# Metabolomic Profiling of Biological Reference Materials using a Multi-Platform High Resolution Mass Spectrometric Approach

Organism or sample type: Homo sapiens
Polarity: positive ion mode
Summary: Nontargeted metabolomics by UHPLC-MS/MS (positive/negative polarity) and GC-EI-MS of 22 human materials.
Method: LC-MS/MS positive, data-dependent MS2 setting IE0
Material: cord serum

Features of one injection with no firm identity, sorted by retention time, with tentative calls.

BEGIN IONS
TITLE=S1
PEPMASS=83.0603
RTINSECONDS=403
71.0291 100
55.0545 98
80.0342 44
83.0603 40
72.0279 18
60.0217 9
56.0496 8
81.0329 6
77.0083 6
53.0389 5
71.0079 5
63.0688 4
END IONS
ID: Likely formula C4H6N2 ([M+H]+, ion C4H7N2+).

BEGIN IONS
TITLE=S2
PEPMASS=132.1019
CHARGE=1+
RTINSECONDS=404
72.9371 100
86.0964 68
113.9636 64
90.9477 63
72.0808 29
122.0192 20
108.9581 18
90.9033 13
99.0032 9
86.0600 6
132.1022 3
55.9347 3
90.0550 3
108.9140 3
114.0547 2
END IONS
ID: Ion formula C6H14NO2+; adduct and structure open. Some main peaks are unassigned, so the spectrum may be mixed.

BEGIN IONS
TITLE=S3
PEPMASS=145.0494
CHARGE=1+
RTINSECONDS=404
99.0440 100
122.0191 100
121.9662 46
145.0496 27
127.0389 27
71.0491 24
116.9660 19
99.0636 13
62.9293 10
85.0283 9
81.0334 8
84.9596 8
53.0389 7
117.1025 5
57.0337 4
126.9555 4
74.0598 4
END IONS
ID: Ion formula C6H9O4+; adduct and structure open. Some main peaks are unassigned, so the spectrum may be mixed.

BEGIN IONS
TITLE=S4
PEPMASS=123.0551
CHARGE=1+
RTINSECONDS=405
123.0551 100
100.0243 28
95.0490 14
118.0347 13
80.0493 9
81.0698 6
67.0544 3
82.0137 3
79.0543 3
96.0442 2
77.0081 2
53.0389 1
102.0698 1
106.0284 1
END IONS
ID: Ion formula probably C6H7N2O+.

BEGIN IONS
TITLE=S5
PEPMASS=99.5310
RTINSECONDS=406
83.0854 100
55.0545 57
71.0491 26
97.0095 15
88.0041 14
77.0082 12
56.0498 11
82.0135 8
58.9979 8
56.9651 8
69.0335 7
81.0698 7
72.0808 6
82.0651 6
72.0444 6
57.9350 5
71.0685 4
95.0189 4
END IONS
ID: Unassigned.

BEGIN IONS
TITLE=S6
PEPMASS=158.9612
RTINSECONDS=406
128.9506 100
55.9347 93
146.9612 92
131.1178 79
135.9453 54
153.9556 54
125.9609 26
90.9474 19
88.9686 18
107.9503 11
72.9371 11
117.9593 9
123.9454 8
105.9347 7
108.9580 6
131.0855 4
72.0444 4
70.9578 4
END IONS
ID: Reads as inorganic or metal-containing ion. Estimated probability 0.80.

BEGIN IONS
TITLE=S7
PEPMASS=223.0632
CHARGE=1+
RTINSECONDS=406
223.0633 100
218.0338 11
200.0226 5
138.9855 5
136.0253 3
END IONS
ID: Reads as siloxane background ion. A better scan would help confirm this. Estimated probability 0.93.

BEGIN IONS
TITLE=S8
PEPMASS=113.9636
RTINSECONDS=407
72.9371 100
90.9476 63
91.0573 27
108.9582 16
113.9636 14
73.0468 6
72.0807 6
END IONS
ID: Probably not a sample metabolite as such: iron adduct ion, FeC2H4NO+. Estimated probability 0.97.

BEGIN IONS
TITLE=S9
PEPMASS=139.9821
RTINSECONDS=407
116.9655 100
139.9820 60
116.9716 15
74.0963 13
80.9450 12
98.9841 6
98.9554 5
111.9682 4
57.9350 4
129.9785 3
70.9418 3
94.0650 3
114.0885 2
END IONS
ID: Reads as inorganic or metal-containing ion. A better scan would help confirm this. Estimated probability 0.78.

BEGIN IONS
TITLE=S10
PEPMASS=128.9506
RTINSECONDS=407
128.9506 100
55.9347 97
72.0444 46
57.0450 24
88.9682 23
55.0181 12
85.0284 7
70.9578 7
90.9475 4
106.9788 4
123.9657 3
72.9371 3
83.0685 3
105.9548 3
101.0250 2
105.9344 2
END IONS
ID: Unassigned.

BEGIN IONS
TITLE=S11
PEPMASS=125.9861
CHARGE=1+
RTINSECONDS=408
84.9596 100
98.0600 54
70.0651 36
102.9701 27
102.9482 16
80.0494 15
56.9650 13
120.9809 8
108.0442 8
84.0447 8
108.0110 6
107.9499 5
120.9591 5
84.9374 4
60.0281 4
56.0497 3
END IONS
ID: Probably not a sample metabolite as such: calcium adduct ion, CaC3H4NO2+. Estimated probability 0.65.

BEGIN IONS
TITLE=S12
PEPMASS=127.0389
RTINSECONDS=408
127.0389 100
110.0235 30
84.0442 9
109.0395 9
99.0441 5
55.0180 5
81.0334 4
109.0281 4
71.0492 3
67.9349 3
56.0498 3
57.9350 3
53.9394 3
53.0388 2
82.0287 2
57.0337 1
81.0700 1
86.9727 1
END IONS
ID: Ion formula C6H7O3+; adduct and structure open.

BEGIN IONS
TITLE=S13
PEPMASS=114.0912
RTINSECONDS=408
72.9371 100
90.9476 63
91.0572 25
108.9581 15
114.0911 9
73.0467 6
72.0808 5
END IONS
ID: Ion formula C6H12NO+; adduct and structure open. This ion alone may not settle the call. Some main peaks are unassigned, so the spectrum may be mixed.

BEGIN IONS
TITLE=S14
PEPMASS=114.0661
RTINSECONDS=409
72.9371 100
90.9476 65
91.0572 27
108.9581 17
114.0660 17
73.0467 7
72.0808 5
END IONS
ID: Ion formula probably C4H8N3O+. This spectrum alone may not be enough to confirm it. Some main peaks are unassigned, so the spectrum may be mixed.

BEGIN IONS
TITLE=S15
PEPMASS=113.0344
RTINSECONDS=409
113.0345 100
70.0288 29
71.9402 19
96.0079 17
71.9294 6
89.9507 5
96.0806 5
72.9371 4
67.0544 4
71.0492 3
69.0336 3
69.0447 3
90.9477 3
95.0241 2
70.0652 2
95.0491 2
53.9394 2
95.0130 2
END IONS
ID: Likely formula C4H4N2O2 ([M+H]+, ion C4H5N2O2+).

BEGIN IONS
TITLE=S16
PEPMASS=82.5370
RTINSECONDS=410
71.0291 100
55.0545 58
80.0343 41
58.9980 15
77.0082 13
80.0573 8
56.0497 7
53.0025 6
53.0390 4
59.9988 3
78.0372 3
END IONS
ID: Not annotated.

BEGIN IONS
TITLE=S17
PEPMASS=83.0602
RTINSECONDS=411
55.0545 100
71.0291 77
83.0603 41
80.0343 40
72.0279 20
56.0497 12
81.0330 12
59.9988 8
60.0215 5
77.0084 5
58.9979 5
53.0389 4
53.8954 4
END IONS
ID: Likely formula C4H6N2 ([M+H]+, ion C4H7N2+).

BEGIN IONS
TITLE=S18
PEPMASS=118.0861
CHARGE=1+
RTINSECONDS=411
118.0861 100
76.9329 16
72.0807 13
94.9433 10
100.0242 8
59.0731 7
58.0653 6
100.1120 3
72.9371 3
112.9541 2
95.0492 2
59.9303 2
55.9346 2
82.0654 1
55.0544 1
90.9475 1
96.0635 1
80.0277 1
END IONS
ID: Ion formula C5H12NO2+; adduct and structure open.

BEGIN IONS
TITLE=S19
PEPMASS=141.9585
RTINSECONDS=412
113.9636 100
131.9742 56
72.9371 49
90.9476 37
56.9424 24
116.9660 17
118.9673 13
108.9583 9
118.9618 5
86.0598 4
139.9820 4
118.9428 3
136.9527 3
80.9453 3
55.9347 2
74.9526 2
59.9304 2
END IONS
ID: Reads as inorganic or metal-containing ion. Estimated probability 0.80.

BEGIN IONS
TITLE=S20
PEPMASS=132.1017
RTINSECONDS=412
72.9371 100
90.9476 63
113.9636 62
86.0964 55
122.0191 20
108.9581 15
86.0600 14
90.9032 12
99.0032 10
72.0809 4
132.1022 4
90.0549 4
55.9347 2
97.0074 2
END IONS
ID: Ion formula C6H14NO2+; adduct and structure open. Some main peaks are unassigned, so the spectrum may be mixed.

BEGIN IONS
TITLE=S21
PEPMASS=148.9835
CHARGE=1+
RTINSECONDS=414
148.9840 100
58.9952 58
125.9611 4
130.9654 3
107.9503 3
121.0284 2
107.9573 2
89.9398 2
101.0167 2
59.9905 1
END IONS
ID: Ion formula probably C3H5N2OS2+. May be an in-source fragment. Estimated probability 0.83.
Assigned peaks: 58.9952 C2H3S+ loss of CH2N2OS | 107.9573 CH2NOS2+ loss of C2H3N | 148.9840 C3H5N2OS2+ precursor

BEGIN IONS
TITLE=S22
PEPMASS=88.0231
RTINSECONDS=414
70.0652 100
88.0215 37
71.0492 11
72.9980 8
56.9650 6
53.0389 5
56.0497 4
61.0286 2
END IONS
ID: No annotation.

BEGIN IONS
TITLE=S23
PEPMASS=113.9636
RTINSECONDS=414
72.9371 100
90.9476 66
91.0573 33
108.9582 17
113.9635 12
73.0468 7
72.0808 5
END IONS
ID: Probably not a sample metabolite as such: iron adduct ion, FeC2H4NO+. Estimated probability 0.97.

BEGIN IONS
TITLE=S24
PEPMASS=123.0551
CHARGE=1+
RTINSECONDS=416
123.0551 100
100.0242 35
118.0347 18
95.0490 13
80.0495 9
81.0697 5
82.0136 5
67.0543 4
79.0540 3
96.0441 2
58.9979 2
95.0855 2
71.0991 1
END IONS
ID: Ion formula probably C6H7N2O+.

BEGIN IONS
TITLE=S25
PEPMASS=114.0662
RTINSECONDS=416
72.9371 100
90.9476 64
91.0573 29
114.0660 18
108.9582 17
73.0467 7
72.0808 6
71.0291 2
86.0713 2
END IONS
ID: Ion formula probably C4H8N3O+. May be an in-source fragment. Some main peaks are unassigned, so the spectrum may be mixed.
